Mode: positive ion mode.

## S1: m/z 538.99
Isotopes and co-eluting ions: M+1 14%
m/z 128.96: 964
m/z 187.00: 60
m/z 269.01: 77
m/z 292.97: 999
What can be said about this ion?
Likely inorganic or metal-containing ion. Confidence 0.80. tR 337 s.

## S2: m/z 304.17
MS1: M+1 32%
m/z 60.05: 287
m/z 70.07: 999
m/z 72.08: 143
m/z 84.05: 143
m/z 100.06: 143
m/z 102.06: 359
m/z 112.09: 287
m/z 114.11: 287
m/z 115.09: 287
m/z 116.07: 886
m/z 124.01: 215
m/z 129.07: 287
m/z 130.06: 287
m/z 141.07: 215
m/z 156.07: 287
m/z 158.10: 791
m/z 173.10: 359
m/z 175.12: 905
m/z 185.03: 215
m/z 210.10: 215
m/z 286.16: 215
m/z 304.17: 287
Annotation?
Ion formula probably C14H26NO6+. This spectrum alone may not be enough to confirm it. tR 369 s.

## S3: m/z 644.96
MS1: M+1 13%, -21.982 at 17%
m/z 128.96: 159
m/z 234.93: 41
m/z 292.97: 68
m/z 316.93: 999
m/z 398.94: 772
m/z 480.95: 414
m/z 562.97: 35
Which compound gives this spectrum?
Likely inorganic or metal-containing ion. Confidence 0.80. tR 336 s.

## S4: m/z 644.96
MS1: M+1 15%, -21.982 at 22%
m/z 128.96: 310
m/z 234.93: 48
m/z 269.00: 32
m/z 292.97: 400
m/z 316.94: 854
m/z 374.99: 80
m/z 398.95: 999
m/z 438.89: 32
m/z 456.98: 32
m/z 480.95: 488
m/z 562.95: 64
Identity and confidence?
Likely inorganic or metal-containing ion. Confidence 0.80. tR 337 s.

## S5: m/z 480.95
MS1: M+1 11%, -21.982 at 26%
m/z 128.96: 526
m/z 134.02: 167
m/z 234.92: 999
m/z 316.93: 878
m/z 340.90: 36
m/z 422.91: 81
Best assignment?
Likely inorganic or metal-containing ion. Confidence 0.80. tR 335 s.

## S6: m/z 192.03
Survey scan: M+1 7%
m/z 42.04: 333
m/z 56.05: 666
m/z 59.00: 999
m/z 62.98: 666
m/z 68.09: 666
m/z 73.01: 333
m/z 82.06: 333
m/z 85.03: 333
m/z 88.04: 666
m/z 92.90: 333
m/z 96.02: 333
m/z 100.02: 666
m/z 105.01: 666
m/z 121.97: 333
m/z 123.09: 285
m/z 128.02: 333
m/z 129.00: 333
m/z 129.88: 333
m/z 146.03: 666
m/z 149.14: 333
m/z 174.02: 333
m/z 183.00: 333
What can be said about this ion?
Ion formula probably C6H10NO4S+. This spectrum alone may not be enough to confirm it. tR 375 s.

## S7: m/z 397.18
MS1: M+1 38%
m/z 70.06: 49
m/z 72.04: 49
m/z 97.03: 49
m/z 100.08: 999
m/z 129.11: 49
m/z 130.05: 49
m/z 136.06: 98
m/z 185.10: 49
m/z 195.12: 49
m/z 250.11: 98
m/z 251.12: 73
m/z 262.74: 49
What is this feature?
Ion formula probably C19H29N2O5S+. Confidence 0.57. tR 399 s.
Possible structures for C19H28N2O5S [M+H]+ (probability): CCOC(=O)c1c(NC(=O)CCN2CCOCC2)sc2c1CC(C)(C)OC2 38% | none of these 62%

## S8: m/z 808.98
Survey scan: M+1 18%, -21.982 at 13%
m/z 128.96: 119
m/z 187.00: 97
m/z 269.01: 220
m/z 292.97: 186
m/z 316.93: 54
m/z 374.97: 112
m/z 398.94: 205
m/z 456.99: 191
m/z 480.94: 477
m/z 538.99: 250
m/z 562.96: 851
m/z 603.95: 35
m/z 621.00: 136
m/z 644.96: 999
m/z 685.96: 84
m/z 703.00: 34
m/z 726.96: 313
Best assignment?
Reads as salt cluster ion (C16H26O22SNa9+). Confidence 0.53. tR 335 s.

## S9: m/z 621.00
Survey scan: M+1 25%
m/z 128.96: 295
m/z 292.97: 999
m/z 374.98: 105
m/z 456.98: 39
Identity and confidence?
Likely inorganic or metal-containing ion. Confidence 0.80. tR 333 s.

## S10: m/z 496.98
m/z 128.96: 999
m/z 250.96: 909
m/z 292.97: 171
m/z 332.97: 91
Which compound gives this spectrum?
Likely inorganic or metal-containing ion. Confidence 0.80. tR 336 s.

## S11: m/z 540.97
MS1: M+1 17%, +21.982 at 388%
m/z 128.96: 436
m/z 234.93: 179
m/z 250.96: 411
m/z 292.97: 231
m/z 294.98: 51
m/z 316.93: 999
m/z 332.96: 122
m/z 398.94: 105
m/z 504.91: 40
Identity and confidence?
Likely inorganic or metal-containing ion. Confidence 0.80. tR 337 s.

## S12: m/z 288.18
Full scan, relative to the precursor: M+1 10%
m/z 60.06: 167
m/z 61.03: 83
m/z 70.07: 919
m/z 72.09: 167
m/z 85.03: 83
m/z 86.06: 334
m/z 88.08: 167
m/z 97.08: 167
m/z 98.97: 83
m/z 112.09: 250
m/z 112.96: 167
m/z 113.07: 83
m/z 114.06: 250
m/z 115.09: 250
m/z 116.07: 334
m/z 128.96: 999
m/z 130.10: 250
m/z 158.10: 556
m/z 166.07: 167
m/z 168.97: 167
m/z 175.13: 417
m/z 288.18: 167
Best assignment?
Ion formula probably C14H26NO5+. This spectrum alone may not be enough to confirm it. tR 346 s.

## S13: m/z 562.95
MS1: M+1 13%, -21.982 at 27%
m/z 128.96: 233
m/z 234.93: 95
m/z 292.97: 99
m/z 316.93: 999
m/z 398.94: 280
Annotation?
Likely inorganic or metal-containing ion. Confidence 0.80. tR 337 s.

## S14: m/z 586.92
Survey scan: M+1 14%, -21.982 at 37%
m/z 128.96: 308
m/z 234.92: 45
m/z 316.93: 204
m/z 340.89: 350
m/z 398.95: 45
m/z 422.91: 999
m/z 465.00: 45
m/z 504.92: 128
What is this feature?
Likely inorganic or metal-containing ion. Confidence 0.80. tR 337 s.

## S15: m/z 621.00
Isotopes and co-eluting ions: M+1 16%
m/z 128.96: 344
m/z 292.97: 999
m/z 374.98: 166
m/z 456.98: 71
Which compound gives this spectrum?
Likely inorganic or metal-containing ion. Confidence 0.80. tR 337 s.

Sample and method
Species: Homo sapiens
Acquired on: ABI Sciex 6600 TripleTOF
Genotype: YEATS7 knockdown
Material: breast cancer cells
Strain: MCF-7
Run details: chromatography: Reversed phase; ACQUITY UPLC BEH Amide (100 x 2.1mm,1.7um); sample source: MCF-7 cell
Dataset: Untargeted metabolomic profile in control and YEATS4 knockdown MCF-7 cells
